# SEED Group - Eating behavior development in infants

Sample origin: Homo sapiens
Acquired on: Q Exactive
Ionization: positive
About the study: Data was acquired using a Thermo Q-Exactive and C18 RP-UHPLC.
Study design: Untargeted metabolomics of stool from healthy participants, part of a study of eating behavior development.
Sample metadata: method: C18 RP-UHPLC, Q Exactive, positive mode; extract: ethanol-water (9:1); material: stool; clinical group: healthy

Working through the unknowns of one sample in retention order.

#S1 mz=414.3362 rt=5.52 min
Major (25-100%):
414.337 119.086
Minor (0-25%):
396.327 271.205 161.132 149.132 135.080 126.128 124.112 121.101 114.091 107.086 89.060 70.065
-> Precursor loses H2O to 396.327. The ion is C27H44NO2+. A better scan would help confirm this.

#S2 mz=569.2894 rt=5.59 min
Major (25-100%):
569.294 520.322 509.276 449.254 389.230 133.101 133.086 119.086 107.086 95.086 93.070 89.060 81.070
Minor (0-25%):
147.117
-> By mass alone: 147.117 C11H15+, 119.086 C9H11+, 107.086 C8H11+, 95.086 C7H11+, 93.070 C7H9+, 89.060 C4H9O2+, 81.070 C6H9+. Commonly read as 89.060 (polyethylene glycol unit), though other structures fit. Ranked ion formulas (unconfirmed): C26H50O9PS+ 0.10. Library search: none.

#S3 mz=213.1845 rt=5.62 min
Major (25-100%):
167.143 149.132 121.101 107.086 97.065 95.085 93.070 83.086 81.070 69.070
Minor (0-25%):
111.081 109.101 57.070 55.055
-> Precursor loses C2H6O to 167.143. By mass alone: 111.081 C7H11O+, 109.101 C8H13+, 95.085 C7H11+, 83.086 C6H11+, 81.070 C6H9+, 69.070 C5H9+, 57.070 C4H9+, 55.055 C4H7+. Formula: undetermined. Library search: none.

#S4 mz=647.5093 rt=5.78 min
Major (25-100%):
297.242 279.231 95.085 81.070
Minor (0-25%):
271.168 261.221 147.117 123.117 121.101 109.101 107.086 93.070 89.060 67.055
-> By mass alone: 123.117 C9H15+, 121.101 C9H13+, 109.101 C8H13+, 95.085 C7H11+, 93.070 C7H9+, 89.060 C4H9O2+, 81.070 C6H9+, 67.055 C5H7+. Commonly read as 89.060 (polyethylene glycol unit), though other structures fit. Ranked ion formulas (unconfirmed): C36H71O9+ 0.82. The first would be C36H70O9 as [M+H]+. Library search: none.

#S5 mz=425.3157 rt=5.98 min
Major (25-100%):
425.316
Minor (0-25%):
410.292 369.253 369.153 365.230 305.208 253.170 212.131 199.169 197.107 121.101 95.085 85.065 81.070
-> Precursor loses C4H8 to 369.253. Best ion formula, uncertain: C27H41N2O2+.
Structure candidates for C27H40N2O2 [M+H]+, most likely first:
  Pifarnine, CC(C)=CCCC(C)=CCCC(C)=CCN1CCN(Cc2ccc3c(c2)OCO3)CC1: 0.26
  not listed: 0.74

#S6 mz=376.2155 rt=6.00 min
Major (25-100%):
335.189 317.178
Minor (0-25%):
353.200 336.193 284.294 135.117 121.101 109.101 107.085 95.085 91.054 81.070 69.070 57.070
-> By mass alone: 135.117 C10H15+, 121.101 C9H13+, 109.101 C8H13+, 107.085 C8H11+, 95.085 C7H11+, 91.054 C7H7+, 81.070 C6H9+, 69.070 C5H9+. Ranked ion formulas (unconfirmed): C18H34NO5S+ 0.37. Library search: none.

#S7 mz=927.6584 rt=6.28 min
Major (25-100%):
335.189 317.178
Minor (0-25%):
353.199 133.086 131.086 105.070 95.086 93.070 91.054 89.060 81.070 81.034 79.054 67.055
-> By mass alone: 105.070 C8H9+, 93.070 C7H9+, 91.054 C7H7+, 89.060 C4H9O2+, 81.070 C6H9+, 81.034 C5H5O+, 79.054 C6H7+, 67.055 C5H7+. Commonly read as 89.060 (polyethylene glycol unit), though other structures fit. Formula: undetermined. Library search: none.

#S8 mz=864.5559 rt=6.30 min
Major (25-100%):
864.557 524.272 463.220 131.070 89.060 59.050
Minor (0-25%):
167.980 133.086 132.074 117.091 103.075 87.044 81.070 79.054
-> Ion C45H75N7NaO8+, likely [M+Na]+ of C45H75N7O8; structure open. Likely class: Carboxylic acids and derivatives. Another ion of the same compound would help confirm this.

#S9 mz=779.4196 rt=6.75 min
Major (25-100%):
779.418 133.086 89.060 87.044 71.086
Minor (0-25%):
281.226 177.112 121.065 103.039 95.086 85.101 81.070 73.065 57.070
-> By mass alone: 103.039 C4H7O3+, 89.060 C4H9O2+, 87.044 C4H7O2+, 85.101 C6H13+, 81.070 C6H9+, 73.065 C4H9O+, 71.086 C5H11+, 57.070 C4H9+. Commonly read as 89.060 (polyethylene glycol unit), though other structures fit. Formula: undetermined. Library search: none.

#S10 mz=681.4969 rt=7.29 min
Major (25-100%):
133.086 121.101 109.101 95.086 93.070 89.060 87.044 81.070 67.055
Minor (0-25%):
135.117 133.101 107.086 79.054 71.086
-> By mass alone: 121.101 C9H13+, 109.101 C8H13+, 95.086 C7H11+, 93.070 C7H9+, 89.060 C4H9O2+, 87.044 C4H7O2+, 81.070 C6H9+, 67.055 C5H7+. Commonly read as 89.060 (polyethylene glycol unit), though other structures fit. Formula: undetermined. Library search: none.

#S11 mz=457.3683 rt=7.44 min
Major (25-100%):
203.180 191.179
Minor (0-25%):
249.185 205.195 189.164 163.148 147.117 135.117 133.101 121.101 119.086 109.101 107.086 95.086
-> Tentatively Oleanolic acid, CC1(C)CCC2(C(=O)O)CCC3(C)C(=CCC4C5(C)CCC(O)C(C)(C)C5CCC43C)C2C1 or a related isomer (C30H48O3, [M+H]+).
Structure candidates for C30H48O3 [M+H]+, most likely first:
  Oleanolic acid, CC1(C)CCC2(C(=O)O)CCC3(C)C(=CCC4C5(C)CCC(O)C(C)(C)C5CCC43C)C2C1: 0.21
  Ursolic acid, CC1CCC2(C(=O)O)CCC3(C)C(=CCC4C5(C)CCC(O)C(C)(C)C5CCC43C)C2C1C: 0.12
  Katonic acid, CC1(C(=O)O)CCC2(C)CCC3(C)C(=CCC4C5(C)CCC(O)C(C)(C)C5CCC43C)C2C1: 0.07
  Ursolic acid (Malol), CC1CC(C(=O)O)C2CCC3(C)C(=CCC4C5(C)CCC(O)C(C)(C)C5CCC43C)C2C1C: 0.05
  Oleanolic Acid (Caryophyllin), CC1(C)CC(C(=O)O)C2CCC3(C)C(=CCC4C5(C)CCC(O)C(C)(C)C5CCC43C)C2C1: 0.05
  not listed: 0.50

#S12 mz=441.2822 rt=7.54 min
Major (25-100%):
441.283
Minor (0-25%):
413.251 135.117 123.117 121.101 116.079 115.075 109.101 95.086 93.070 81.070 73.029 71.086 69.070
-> Precursor loses C2H4 to 413.251. By mass alone: 135.117 C10H15+, 121.101 C9H13+, 115.075 C6H11O2+, 109.101 C8H13+, 95.086 C7H11+, 81.070 C6H9+, 73.029 C3H5O2+, 71.086 C5H11+. Ranked ion formulas (unconfirmed): C24H41O7+ 0.23. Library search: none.

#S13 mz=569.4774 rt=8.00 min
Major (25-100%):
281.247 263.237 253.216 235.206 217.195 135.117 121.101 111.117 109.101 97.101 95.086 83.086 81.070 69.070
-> Ion C34H65O6+, likely [M+H]+ of C34H64O6; structure open.

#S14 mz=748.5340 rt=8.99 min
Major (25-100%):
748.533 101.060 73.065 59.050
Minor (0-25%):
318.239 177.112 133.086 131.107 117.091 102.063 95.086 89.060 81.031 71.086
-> By mass alone: 131.107 C7H15O2+, 117.091 C6H13O2+, 101.060 C5H9O2+, 95.086 C7H11+, 89.060 C4H9O2+, 73.065 C4H9O+, 71.086 C5H11+, 59.050 C3H7O+. Commonly read as 89.060 (polyethylene glycol unit), though other structures fit. Ranked ion formulas (unconfirmed): C43H74NO9+ 0.65. The first would be C43H73NO9 as [M+H]+. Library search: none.

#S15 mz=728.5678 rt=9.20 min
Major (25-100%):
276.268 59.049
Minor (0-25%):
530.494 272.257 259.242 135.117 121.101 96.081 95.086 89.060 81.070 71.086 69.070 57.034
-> Probably HexCer 35:2;O3, C41H77NO9, as [M+H]+.
